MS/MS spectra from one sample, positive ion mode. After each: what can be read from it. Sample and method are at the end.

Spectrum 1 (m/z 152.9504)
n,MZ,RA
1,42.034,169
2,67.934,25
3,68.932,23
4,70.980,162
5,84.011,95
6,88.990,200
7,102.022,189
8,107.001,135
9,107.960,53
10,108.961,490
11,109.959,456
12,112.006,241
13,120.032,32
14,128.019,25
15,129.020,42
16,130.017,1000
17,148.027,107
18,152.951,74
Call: Probably not a sample metabolite as such: iron adduct ion, FeC4H3NO2+. Confidence 0.93.

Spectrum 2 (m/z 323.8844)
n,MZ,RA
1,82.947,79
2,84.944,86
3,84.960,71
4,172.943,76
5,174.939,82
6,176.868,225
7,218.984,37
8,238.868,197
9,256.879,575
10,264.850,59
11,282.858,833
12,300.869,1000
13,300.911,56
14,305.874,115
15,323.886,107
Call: Likely inorganic or metal-containing ion. Confidence 0.80.

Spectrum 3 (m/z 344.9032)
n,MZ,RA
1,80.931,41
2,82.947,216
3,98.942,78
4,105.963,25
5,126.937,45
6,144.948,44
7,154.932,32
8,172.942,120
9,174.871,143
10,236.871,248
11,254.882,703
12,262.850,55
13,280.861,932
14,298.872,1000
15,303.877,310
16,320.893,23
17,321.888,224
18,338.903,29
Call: Likely inorganic or metal-containing ion. Confidence 0.80.

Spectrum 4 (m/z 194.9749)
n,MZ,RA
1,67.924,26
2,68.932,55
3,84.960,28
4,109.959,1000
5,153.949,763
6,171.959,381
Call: Likely inorganic or metal-containing ion. Confidence 0.80.

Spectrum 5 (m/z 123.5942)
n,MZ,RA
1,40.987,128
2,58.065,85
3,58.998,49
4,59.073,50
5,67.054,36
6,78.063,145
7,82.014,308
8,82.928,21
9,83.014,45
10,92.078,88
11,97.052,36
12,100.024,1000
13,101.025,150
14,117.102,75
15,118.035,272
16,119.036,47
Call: No confident formula. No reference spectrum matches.

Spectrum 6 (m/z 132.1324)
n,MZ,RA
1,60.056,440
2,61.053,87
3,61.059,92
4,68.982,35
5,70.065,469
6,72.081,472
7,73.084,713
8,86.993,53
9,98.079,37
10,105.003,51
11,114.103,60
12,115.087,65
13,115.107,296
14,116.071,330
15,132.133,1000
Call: Precursor loses NH3 to 115.107. Composition C5H15N4+; not identified further. The selected precursor is its M+1 isotope peak.

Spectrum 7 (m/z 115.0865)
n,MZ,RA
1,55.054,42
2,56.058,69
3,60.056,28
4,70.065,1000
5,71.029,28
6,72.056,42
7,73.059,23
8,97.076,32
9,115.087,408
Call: Precursor loses CH3NO to 70.065. Fragments: 70.065 C4H8N+, 55.054 C4H7+. Ion C5H11N2O+, likely [M+H]+ of C5H10N2O; structure open. Likely class: Carboxylic acids and derivatives. Confidence 0.73.
Ranked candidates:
- 46% 3-aminopiperidin-2-one, NC1CCCNC1=O as [M+H]+
- 18% Ornithine, NCCCC(N)C(=O)O as [M+H-H2O]+
- 36% other

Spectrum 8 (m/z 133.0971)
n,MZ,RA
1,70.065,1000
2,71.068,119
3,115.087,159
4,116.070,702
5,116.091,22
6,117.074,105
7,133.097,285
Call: Precursor loses NH3 to 116.070, H2O to 115.087. Likely Ornithine, NCCCC(N)C(=O)O (C5H12N2O2, [M+H]+). Likely class: Carboxylic acids and derivatives. Confidence 0.82.
Ranked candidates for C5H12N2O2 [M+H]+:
- 82% Ornithine, NCCCC(N)C(=O)O
- 18% other

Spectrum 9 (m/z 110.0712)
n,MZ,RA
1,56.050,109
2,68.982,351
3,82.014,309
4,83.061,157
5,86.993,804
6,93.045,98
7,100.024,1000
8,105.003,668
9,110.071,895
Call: Precursor loses HCN to 83.061. Fragment formulas: 83.061 C4H7N2+, 56.050 C3H6N+. Composition C5H8N3+; not identified further. Possibly formed in the source. Some main peaks are unassigned, so the spectrum may be mixed.

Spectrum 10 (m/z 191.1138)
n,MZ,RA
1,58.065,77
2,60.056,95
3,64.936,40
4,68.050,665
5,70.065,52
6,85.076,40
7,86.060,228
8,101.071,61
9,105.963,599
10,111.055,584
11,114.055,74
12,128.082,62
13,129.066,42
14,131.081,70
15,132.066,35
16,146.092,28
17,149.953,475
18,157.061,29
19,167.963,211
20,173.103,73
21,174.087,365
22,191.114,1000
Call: Precursor loses NH3 to 174.087, H2O to 173.103. Assigned ions: 111.055 C5H7N2O+, 68.050 C4H6N+. [M+H]+ of C6H14N4O3; best candidate, uncertain: gamma-Hydroxy-arginine, N=C(N)NCC(O)CC(N)C(=O)O. Likely class: Carboxylic acids and derivatives. Confidence 0.58.
Ranked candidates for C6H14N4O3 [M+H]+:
- 58% gamma-Hydroxy-arginine, N=C(N)NCC(O)CC(N)C(=O)O
- 42% other

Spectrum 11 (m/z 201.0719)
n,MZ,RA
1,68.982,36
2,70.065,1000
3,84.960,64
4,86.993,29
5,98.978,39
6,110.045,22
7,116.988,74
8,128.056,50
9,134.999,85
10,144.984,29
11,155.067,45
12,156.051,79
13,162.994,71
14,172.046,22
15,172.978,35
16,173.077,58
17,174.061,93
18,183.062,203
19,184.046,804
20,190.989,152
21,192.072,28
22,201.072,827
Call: Precursor loses NH3 to 184.046, H2O to 183.062. No confident formula. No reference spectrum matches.

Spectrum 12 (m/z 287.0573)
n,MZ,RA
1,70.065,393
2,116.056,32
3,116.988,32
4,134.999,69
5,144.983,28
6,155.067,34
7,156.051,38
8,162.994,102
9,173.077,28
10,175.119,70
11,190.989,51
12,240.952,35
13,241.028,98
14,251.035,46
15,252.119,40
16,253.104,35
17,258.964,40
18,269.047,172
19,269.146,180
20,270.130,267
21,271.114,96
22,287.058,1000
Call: Precursor loses H2O to 269.047, 2 H2O to 251.035. Fragments with one fitting formula: 70.065 C4H8N+. Commonly read as 70.065 (proline immonium), though other structures fit. No confident formula. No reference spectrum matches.

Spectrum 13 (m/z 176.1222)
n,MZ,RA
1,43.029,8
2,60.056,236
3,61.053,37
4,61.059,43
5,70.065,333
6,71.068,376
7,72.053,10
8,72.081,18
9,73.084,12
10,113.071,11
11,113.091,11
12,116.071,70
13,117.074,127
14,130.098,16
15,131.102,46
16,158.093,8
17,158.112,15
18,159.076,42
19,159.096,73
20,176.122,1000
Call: Precursor loses NH3 to 159.096, CH3NO to 131.102. Composition C6H15N4O2+; not identified further. The selected precursor is its M+1 isotope peak.

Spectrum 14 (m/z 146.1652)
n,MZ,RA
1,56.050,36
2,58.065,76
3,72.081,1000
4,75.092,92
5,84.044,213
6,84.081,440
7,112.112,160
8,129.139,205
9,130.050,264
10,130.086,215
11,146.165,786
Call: Precursor loses NH3 to 129.139. spermidine, NCCCCNCCCN; C7H19N3, [M+H]+. No standard was run.

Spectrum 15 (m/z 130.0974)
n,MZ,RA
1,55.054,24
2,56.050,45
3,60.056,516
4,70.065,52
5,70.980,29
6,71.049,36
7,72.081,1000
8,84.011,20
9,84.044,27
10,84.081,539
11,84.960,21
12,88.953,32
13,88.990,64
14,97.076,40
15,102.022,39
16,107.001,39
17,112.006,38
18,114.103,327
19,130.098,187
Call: Peaks explained: 72.081 C4H10N+, 70.065 C4H8N+, 56.050 C3H6N+. Ion C5H12N3O+, likely [M+H]+ of C5H11N3O; structure open. Confidence 0.71.

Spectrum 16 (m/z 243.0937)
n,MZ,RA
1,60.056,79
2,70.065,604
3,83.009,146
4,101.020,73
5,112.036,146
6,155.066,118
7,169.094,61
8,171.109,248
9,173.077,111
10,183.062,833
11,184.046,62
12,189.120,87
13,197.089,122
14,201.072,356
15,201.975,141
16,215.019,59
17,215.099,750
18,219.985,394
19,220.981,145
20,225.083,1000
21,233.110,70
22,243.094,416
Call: Precursor loses H2O to 225.083, CO to 215.099, CH2O2 to 197.089. Fragments with one fitting formula: 70.065 C4H8N+. Commonly read as 70.065 (proline immonium), though other structures fit. No confident formula. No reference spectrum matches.

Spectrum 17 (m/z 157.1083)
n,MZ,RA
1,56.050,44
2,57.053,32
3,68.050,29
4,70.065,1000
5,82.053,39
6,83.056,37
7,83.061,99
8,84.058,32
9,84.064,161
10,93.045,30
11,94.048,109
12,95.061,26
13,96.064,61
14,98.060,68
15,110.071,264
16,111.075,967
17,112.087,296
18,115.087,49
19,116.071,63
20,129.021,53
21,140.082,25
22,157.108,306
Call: Precursor loses CH3NO to 112.087. Best ion formula, uncertain: C6H13N4O+. This spectrum alone may not be enough to confirm it. Confidence 0.82.
Ranked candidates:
- 30% Arginine, NC(N)=NCCCC(N)C(=O)O as [M+H-H2O]+
- 5% 1-carbamimidoylpyrrolidine-2-carboxamide, N=C(N)N1CCCC1C(N)=O as [M+H]+
- 65% other

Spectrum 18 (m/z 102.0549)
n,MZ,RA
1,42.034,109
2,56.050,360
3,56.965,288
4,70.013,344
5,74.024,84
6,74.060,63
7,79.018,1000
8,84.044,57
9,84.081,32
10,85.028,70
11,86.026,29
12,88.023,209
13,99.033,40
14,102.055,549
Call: Precursor loses CH2O2 to 56.050, C2H4O2 to 42.034. Peaks explained: 85.028 C4H5O2+, 84.044 C4H6NO+, 74.060 C3H8NO+, 74.024 C2H4NO2+, 56.050 C3H6N+, 42.034 C2H4N+. Best ion formula, uncertain: C4H8NO2+. Some main peaks are unassigned, so the spectrum may be mixed.

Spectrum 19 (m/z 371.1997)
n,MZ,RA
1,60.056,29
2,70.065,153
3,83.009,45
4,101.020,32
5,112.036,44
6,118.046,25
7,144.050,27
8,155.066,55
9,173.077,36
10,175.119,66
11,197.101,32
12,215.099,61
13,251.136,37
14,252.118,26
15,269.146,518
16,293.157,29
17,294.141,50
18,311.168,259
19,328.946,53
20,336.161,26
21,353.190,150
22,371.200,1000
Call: Precursor loses H2O to 353.190. Fragments with one fitting formula: 70.065 C4H8N+. Commonly read as 70.065 (proline immonium), though other structures fit. No confident formula. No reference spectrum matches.

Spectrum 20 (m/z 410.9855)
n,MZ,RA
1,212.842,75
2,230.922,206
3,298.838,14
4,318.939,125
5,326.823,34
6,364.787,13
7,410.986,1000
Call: Likely inorganic or metal-containing ion. Confidence 0.65.

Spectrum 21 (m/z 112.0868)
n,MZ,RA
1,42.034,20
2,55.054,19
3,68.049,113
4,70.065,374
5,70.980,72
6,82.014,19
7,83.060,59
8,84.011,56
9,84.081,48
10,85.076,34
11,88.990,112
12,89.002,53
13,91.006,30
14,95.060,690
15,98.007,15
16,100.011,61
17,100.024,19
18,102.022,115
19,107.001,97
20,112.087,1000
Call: Precursor loses NH3 to 95.060. [M+H]+ of C5H9N3; best candidate, uncertain: Histamine, NCCc1c[nH]cn1. Likely class: Organonitrogen compounds. Confidence 0.63.
Ranked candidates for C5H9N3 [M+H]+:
- 63% Histamine, NCCc1c[nH]cn1
- 37% other

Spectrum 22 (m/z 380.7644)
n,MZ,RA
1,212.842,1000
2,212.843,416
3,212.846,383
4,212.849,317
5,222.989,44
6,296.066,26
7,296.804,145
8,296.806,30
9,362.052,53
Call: Likely inorganic or metal-containing ion. Confidence 0.65.
